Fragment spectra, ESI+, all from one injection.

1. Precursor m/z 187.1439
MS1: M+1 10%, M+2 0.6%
  58.0654 | 51% "C3H8N+"
  81.0698 | 1%
  83.0854 | 1%
  84.0444 | 1%
  88.0215 | 4%
  112.0756 | 4% "C6H10NO+ (loss of C3H9NO)"
  112.0882 | 1%
  123.1167 | 8%
  124.1246 | 2%
  126.1276 | 1%
  140.1434 | 2%
  141.1511 | 10%
  170.1174 | 1%
  187.1440 | 100% "C9H19N2O2+ precursor"
Tentatively 2,2,6,6-tetramethyl-4-nitropiperidine, CC1(C)CC([N+](=O)[O-])CC(C)(C)N1 (C9H18N2O2, [M+H]+). RT = 525 s.
Ranked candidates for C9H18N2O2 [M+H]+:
62% 2,2,6,6-tetramethyl-4-nitropiperidine, CC1(C)CC([N+](=O)[O-])CC(C)(C)N1
38% other

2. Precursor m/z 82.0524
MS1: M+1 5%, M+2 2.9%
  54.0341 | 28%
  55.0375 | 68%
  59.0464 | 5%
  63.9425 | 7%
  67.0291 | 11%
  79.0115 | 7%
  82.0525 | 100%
Small ions: 67.0291 C3H3N2+, 54.0341 C3H4N+. RT = 520 s

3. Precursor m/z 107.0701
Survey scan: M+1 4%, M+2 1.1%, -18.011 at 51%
  53.9904 | 2%
  60.0832 | 2%
  61.9991 | 3%
  63.0442 | 5% "C2H7O2+ (loss of C2H4O)"
  66.0339 | 27%
  79.0541 | 5%
  80.0494 | 3%
  89.0596 | 100% "C4H9O2+ (loss of H2O)"
  91.0542 | 31%
  105.0699 | 6%
Likely Diethylene glycol, OCCOCCO (C4H10O3, [M+H]+). Likely class: Organooxygen compounds. RT = 523 s.
Ranked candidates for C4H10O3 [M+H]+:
76% Diethylene glycol, OCCOCCO
24% other

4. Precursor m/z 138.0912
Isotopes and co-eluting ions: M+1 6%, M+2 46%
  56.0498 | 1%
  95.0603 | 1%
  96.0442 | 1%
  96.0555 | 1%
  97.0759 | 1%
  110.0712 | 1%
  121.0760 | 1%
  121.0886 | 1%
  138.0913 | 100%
The ion is C8H12NO+. A better scan would help confirm this. RT = 526 s

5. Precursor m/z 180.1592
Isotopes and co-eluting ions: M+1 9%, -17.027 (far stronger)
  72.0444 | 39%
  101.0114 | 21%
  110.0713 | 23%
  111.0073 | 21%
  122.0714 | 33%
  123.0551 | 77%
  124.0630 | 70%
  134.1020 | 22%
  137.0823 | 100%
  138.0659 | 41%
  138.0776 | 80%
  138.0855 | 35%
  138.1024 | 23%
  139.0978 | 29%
Not annotated. RT = 518 s

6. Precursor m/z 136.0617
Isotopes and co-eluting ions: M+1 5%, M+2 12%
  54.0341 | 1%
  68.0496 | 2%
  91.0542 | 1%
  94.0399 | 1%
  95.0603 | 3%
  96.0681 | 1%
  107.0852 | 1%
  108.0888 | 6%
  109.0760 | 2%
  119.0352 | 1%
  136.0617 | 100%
The ion is C5H6N5+. A better scan would help confirm this. RT = 521 s

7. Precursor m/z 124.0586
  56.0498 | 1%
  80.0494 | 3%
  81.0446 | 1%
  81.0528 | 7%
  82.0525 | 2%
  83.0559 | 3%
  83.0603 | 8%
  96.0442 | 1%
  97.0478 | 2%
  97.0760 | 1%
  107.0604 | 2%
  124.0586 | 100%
Ion formula probably C6H7N2O+. The selected precursor is its M+1 isotope peak. The spectrum may be mixed. RT = 518 s

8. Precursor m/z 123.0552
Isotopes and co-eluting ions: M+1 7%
  80.0494 | 9% "C5H6N+ (loss of HNCO)"
  82.0525 | 6%
  96.0443 | 2% "C5H6NO+ (loss of HCN)"
  106.0285 | 1% "C6H4NO+ (loss of NH3)"
  123.0552 | 100% "C6H7N2O+ precursor"
Tentatively Nicotinamide, NC(=O)c1cccnc1 (C6H6N2O, [M+H]+). Likely class: Pyridines and derivatives. RT = 520 s.
Ranked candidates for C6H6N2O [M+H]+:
64% Nicotinamide, NC(=O)c1cccnc1
36% other

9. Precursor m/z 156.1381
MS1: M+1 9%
  55.0545 | 2%
  58.0654 | 100% "C3H8N+ (loss of C6H10O)"
  69.0699 | 1%
  83.0490 | 8% "C5H7O+ (loss of C4H11N)"
  97.0760 | 1%
  156.1382 | 31% "C9H18NO+ precursor"
Likely Triacetonamine, CC1(C)CC(=O)CC(C)(C)N1 (C9H17NO, [M+H]+). Likely class: Piperidines. RT = 521 s.
Ranked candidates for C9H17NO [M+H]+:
86% Triacetonamine, CC1(C)CC(=O)CC(C)(C)N1
14% other

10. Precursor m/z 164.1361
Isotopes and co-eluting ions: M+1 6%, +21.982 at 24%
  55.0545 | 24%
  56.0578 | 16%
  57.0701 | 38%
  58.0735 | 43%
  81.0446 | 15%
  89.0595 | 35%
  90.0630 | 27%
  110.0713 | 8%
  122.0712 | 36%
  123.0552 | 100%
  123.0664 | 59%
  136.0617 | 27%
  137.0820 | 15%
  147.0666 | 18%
Unknown. RT = 523 s

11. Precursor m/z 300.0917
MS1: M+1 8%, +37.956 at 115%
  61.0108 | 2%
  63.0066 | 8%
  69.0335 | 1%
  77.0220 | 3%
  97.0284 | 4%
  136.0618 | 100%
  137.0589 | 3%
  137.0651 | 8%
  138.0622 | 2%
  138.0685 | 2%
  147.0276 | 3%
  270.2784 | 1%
Small ions: 136.0618 C5H6N5+. Possible markers: 136.0618 (protonated adenine). Tentative formulas, best first: C10H14N5O6+ 0.14. RT = 526 s

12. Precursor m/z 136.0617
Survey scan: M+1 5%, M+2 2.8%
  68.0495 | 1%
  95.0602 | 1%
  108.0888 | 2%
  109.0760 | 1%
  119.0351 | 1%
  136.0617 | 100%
Ion formula probably C5H6N5+. A better scan would help confirm this. RT = 527 s

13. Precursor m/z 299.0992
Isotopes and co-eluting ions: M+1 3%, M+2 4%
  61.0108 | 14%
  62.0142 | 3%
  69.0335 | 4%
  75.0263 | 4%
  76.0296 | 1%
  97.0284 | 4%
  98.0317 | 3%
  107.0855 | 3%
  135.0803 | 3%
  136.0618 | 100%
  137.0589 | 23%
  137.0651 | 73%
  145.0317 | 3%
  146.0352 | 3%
Likely 5'-methylthioadenosine, CSCC1OC(n2cnc3c(N)ncnc32)C(O)C1O (C11H15N5O3S, [M+H]+). Likely class: 5'-deoxyribonucleosides. The selected precursor is its M+1 isotope peak. RT = 523 s

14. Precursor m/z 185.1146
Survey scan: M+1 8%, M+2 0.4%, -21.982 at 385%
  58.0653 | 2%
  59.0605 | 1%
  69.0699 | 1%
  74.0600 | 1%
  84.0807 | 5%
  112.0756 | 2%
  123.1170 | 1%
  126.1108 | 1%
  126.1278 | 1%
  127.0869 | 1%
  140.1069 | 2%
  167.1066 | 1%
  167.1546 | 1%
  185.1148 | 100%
Small ions: 140.1069 C8H14NO+, 127.0869 C6H11N2O+, 112.0756 C6H10NO+. RT = 522 s

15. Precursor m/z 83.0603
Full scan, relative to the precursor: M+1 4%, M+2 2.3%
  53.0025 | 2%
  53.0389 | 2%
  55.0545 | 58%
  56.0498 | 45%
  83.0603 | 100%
Ion C4H7N2+, likely [M+H]+ of C4H6N2; structure open. RT = 523 s

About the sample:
Organism: Mus musculus
MS platform: Thermo Exactive Plus Orbitrap
This injection: method: HILIC, positive mode; time: 9 h; genotype: wild type; treatment: cystine starvation plus LPS; material: bone marrow-derived macrophages; chromatography: HILIC; XBridge BEH Amide (150 x 2.1mm, 2.5um)
Title: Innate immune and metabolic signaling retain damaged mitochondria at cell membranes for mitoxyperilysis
